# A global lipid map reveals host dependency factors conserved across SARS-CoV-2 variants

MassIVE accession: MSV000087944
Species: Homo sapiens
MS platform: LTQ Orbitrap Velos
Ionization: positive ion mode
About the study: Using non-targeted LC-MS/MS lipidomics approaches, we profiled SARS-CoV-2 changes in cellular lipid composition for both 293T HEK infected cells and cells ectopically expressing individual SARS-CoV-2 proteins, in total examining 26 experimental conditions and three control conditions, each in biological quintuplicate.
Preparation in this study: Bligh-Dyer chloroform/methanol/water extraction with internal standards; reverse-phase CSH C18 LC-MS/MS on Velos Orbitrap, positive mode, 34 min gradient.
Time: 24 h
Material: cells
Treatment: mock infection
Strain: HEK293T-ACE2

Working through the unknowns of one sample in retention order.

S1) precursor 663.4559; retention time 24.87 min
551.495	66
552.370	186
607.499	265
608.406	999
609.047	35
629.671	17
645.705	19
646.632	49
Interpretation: Ion formula C42H64O4P+; adduct and structure open. This scan alone may not settle the call. Much of the strong signal is not assigned to this ion.

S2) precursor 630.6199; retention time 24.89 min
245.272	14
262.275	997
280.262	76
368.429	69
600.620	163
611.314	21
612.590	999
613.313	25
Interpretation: Reads as inorganic or metal-containing ion. Estimated probability 0.80.

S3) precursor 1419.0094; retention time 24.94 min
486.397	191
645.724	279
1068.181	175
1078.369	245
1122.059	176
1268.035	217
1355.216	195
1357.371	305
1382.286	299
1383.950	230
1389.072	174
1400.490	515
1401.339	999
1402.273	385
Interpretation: Tentative composition C77H146NO17P2+. This scan alone may not settle the call.

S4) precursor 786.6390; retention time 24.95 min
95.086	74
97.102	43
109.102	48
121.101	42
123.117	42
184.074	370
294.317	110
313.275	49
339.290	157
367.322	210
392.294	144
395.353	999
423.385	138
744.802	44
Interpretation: Tentatively the lipid PE O-40:2 (C45H88NO7P, [M+H]+). Estimated probability 0.55.
Peak formulas, by exact mass: m/z 95.086 C7H11+ | m/z 97.102 C7H13+ | m/z 109.102 C8H13+ | m/z 121.101 C9H13+ | m/z 123.117 C9H15+ | m/z 184.074 C5H15NO4P+ | m/z 294.317 C20H40N+ | m/z 313.275 C19H37O3+ | m/z 339.290 C21H39O3+ | m/z 367.322 C23H43O3+ | m/z 392.294 C20H43NO4P+ | m/z 395.353 C25H47O3+ | m/z 423.385 C27H51O3+

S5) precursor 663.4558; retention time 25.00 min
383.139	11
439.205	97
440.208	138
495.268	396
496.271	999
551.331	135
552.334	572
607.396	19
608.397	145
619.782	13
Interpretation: Likely Tris(2,4-di-tert-butylphenyl)phosphate, CC(C)(C)c1ccc(OP(=O)(Oc2ccc(C(C)(C)C)cc2C(C)(C)C)Oc2ccc(C(C)(C)C)cc2C(C)(C)C)c(C(C)(C)C)c1 (C42H63O4P, [M+H]+).

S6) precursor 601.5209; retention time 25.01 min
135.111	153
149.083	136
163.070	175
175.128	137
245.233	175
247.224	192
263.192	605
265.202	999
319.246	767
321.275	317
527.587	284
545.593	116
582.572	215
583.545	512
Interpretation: Tentative composition C39H69O4+. Much of the strong signal is not assigned to this ion.

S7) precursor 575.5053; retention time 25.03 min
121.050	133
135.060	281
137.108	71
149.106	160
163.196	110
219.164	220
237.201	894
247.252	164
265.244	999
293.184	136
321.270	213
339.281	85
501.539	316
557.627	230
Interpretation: Tentative composition C37H67O4+. This scan alone may not settle the call. Much of the strong signal is not assigned to this ion.

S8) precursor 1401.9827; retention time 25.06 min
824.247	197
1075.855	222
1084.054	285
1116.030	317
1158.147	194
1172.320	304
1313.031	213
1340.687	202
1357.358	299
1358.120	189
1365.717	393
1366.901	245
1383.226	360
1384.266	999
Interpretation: Tentative composition C77H143O17P2+. Another ion of the same compound would help confirm this. Much of the strong signal is not assigned to this ion.

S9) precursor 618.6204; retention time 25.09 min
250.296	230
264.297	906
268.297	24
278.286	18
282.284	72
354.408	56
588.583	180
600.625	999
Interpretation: Ion formula C41H80NO2+; adduct and structure open. This scan alone may not settle the call. Much of the strong signal is not assigned to this ion.

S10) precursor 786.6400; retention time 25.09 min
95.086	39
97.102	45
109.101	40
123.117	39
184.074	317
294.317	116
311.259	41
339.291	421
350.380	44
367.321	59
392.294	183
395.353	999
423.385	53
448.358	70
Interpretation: Tentatively the lipid PE O-40:2 (C45H88NO7P, [M+H]+). Estimated probability 0.62.
Peak formulas, by exact mass: m/z 97.102 C7H13+ | m/z 184.074 C5H15NO4P+ | m/z 294.317 C20H40N+ | m/z 311.259 C19H35O3+ | m/z 339.291 C21H39O3+ | m/z 350.380 C24H48N+ | m/z 367.321 C23H43O3+ | m/z 392.294 C20H43NO4P+ | m/z 395.353 C25H47O3+ | m/z 423.385 C27H51O3+ | m/z 448.358 C24H51NO4P+

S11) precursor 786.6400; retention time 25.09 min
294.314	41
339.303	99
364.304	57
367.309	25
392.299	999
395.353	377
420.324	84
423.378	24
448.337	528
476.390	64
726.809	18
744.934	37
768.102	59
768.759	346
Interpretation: Ion formula C45H89NO7P+; adduct and structure open.

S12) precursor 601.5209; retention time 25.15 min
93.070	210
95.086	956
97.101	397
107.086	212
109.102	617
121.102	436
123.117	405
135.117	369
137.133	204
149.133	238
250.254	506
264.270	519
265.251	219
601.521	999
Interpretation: Ion C39H69O4+, likely [M+H-H2O]+ of C39H70O5; structure open. Estimated probability 0.82.
Peak formulas, by exact mass: m/z 93.070 C7H9+ | m/z 95.086 C7H11+ | m/z 97.101 C7H13+ | m/z 107.086 C8H11+ | m/z 109.102 C8H13+ | m/z 121.102 C9H13+ | m/z 123.117 C9H15+ | m/z 135.117 C10H15+ | m/z 137.133 C10H17+ | m/z 149.133 C11H17+ | m/z 601.521 C39H69O4+ (precursor)

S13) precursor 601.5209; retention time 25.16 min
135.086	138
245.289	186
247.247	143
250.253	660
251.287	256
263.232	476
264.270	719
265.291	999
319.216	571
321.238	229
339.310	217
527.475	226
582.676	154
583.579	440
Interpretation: Tentative composition C39H69O4+.

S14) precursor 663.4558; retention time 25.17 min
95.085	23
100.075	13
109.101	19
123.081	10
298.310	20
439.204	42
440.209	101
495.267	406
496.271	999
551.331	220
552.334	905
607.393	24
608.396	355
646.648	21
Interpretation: Likely Tris(2,4-di-tert-butylphenyl)phosphate, CC(C)(C)c1ccc(OP(=O)(Oc2ccc(C(C)(C)C)cc2C(C)(C)C)Oc2ccc(C(C)(C)C)cc2C(C)(C)C)c(C(C)(C)C)c1 (C42H63O4P, [M+H]+).

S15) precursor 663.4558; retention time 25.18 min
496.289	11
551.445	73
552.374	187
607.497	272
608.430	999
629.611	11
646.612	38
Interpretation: Ion formula C42H64O4P+; adduct and structure open. This scan alone may not settle the call.

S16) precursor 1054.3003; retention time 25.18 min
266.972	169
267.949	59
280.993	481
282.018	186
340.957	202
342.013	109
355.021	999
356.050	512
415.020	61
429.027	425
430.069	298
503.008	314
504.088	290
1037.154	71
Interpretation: Reads as siloxane background ion. This scan alone may not settle the call. Estimated probability 0.93.

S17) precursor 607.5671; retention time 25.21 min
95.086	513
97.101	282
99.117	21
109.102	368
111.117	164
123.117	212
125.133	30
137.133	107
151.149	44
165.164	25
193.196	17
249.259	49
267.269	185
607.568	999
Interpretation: Ion formula C39H75O4+; adduct and structure open. Class: Glycerolipids. Estimated probability 1.00.
Peak formulas, by exact mass: m/z 95.086 C7H11+ | m/z 97.101 C7H13+ | m/z 99.117 C7H15+ | m/z 109.102 C8H13+ | m/z 111.117 C8H15+ | m/z 123.117 C9H15+ | m/z 125.133 C9H17+ | m/z 137.133 C10H17+ | m/z 151.149 C11H19+ | m/z 165.164 C12H21+ | m/z 249.259 C18H33+ | m/z 267.269 C18H35O+ | m/z 607.568 C39H75O4+ (precursor)

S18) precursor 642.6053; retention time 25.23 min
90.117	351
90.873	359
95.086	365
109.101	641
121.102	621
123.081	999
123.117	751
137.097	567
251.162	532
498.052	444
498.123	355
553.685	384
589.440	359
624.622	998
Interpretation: Tentative composition C39H80NO5+.

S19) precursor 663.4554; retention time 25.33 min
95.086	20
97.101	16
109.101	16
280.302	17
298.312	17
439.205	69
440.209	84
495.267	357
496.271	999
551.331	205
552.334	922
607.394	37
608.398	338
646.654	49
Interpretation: Likely Tris(2,4-di-tert-butylphenyl)phosphate, CC(C)(C)c1ccc(OP(=O)(Oc2ccc(C(C)(C)C)cc2C(C)(C)C)Oc2ccc(C(C)(C)C)cc2C(C)(C)C)c(C(C)(C)C)c1 (C42H63O4P, [M+H]+).

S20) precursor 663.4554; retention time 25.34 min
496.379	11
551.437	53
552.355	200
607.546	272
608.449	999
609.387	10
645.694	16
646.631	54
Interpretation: Ion formula C42H64O4P+; adduct and structure open. This scan alone may not settle the call. Much of the strong signal is not assigned to this ion.

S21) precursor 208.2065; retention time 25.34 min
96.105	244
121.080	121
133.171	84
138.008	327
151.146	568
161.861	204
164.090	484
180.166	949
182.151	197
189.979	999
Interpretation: Tentative composition C14H26N+. Much of the strong signal is not assigned to this ion.

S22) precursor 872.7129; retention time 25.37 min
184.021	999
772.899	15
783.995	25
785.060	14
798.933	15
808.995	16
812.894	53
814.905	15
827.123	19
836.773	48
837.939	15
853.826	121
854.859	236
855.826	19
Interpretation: Ion formula C50H99NO8P+; adduct and structure open. This scan alone may not settle the call.

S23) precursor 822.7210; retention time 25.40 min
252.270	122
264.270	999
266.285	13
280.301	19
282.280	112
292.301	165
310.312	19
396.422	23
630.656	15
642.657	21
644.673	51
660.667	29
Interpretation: Tentatively the lipid HexCer 44:1;O2 (C50H97NO8, [M+H-H2O]+). Estimated probability 0.51.
Peak formulas, by exact mass: m/z 252.270 C17H34N+ | m/z 264.270 C18H34N+ | m/z 282.280 C18H36NO+ | m/z 292.301 C20H38N+ | m/z 644.673 C44H86NO+

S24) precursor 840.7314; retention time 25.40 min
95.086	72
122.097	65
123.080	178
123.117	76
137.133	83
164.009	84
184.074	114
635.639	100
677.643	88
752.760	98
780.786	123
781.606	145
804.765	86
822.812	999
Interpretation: Ion C50H98NO8+, likely [M+NH4]+ of C50H94O8; structure open.

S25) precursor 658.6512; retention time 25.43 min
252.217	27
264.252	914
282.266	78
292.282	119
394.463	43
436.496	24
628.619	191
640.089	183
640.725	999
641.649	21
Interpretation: Ion formula C44H84NO2+; adduct and structure open. This scan alone may not settle the call. Much of the strong signal is not assigned to this ion.

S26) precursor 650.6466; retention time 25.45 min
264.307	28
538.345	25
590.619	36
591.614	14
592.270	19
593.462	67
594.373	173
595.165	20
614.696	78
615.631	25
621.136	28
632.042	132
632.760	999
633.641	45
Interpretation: Tentative composition C42H84NO3+. Much of the strong signal is not assigned to this ion.

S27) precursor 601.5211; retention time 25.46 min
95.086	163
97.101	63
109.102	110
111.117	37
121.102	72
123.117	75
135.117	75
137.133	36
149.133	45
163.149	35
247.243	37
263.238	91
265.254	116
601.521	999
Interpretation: Ion C39H69O4+, likely [M+H-H2O]+ of C39H70O5; structure open. Estimated probability 0.84.
Peak formulas, by exact mass: m/z 95.086 C7H11+ | m/z 97.101 C7H13+ | m/z 109.102 C8H13+ | m/z 111.117 C8H15+ | m/z 121.102 C9H13+ | m/z 123.117 C9H15+ | m/z 135.117 C10H15+ | m/z 137.133 C10H17+ | m/z 149.133 C11H17+ | m/z 163.149 C12H19+ | m/z 247.243 C18H31+ | m/z 263.238 C18H31O+ | m/z 265.254 C18H33O+ | m/z 601.521 C39H69O4+ (precursor)

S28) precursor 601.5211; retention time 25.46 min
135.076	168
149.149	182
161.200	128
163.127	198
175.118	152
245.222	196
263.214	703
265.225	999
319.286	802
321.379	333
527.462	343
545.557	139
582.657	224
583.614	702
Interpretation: Tentative composition C39H69O4+. Much of the strong signal is not assigned to this ion.

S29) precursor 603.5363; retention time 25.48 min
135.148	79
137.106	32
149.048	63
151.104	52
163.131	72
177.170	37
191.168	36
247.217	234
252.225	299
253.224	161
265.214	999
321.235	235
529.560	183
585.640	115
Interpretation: Tentative composition C39H71O4+.
